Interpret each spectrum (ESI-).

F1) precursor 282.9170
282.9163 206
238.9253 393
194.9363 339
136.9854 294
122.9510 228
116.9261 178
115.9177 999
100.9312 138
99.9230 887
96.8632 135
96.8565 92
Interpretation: Reads as inorganic or metal-containing ion. (p = 0.80). Collision energy 30.

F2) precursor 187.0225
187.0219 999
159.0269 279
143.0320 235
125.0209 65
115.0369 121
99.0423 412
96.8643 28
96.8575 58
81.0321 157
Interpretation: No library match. No formula scored well. Mass differences fit CO to 159.0269, CO2 to 143.0320. Collision energy 30.

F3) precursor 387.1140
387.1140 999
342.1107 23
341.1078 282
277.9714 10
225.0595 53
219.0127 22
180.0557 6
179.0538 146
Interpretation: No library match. Tentative formulas, best first: C14H19N4O9- 0.74. If C14H19N4O9-: fragment formulas: 341.1078 C13H17N4O7-, 219.0127 C7H7O8-, 179.0538 C6H11O6-. Mass differences fit CH2O2 to 341.1078, C6H10O5 to 225.0595.

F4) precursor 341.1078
341.1078 999 C12H21O11- precursor
277.9714 36
225.0595 189 C7H13O8-
219.0127 79
180.0557 22
179.0538 517 C6H11O6-
Interpretation: Best ion formula, uncertain: C12H21O11-. (p = 0.84).
Candidates for C12H22O11 [M-H]-, with the chance of each: OCC1OC(OCC2(O)OCC(O)C(O)C2O)C(O)C(O)C1O: 0.12; Turanose, OCC1OC(OC2C(O)C(O)COC2(O)CO)C(O)C(O)C1O: 0.06; not listed: 0.82

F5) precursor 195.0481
195.0481 272 C10H11O2S- precursor
191.0525 59
165.0374 501 C9H9OS-
161.0425 274
150.0462 24
149.0426 579 C9H9S-
145.0112 75 C9H5S-
143.9991 22
142.9958 619
141.0162 33
139.0007 65
137.0216 83
135.0271 999 C8H7S-
133.0223 24
131.0321 57
128.0320 23
Interpretation: Best ion formula, uncertain: C10H11O2S-. (p = 0.62).

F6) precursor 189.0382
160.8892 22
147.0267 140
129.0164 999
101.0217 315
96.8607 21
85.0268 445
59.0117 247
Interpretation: Best ion formula, uncertain: C7H9O6-. Some main peaks are unassigned, so the spectrum may be mixed. Collision energy 30.

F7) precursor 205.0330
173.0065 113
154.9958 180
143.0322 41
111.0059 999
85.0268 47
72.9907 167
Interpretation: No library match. No formula scored well. Mass differences fit CH4O to 173.0065, C5H8O4 to 72.9907. Collision energy 30.

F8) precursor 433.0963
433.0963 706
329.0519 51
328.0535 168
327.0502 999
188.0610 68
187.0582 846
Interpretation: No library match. Tentative formulas, best first: C22H17N4O4S- 0.15.

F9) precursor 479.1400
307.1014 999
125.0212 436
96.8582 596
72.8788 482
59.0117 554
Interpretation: The ion is C19H27O14-. Some main peaks are unassigned, so the spectrum may be mixed. Collision energy 30.

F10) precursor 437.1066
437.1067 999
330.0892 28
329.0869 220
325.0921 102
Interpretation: Best ion formula, uncertain: C20H21O11-. This ion alone may not settle the call.

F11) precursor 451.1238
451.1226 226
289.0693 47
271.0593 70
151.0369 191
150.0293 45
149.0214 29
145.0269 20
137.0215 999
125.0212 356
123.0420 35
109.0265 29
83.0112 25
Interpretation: Best ion formula, uncertain: C21H23O11-. This ion alone may not settle the call. Some main peaks are unassigned, so the spectrum may be mixed. Collision energy 30.

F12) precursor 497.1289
497.1289 246 C22H25O13- precursor
453.1270 29
452.1257 191
451.1238 999
342.0889 35
341.0863 313 C15H17O9-
316.0730 60
315.0709 564 C13H15O9-
286.0627 58
285.0603 558 C12H13O8-
Interpretation: Best ion formula, uncertain: C22H25O13-. (p = 0.71).

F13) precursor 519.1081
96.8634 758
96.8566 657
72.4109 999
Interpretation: Best ion formula, uncertain: C22H24NaO13-. This ion alone may not settle the call. Some main peaks are unassigned, so the spectrum may be mixed. Collision energy 30.

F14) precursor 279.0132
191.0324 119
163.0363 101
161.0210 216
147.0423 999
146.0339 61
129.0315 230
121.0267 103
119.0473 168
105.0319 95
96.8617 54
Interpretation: The ion is C12H7O8-. This scan alone may not settle the call. Some main peaks are unassigned, so the spectrum may be mixed. Collision energy 30.

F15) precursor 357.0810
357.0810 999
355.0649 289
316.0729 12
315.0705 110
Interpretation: The ion is C15H17O10-. This scan alone may not settle the call.
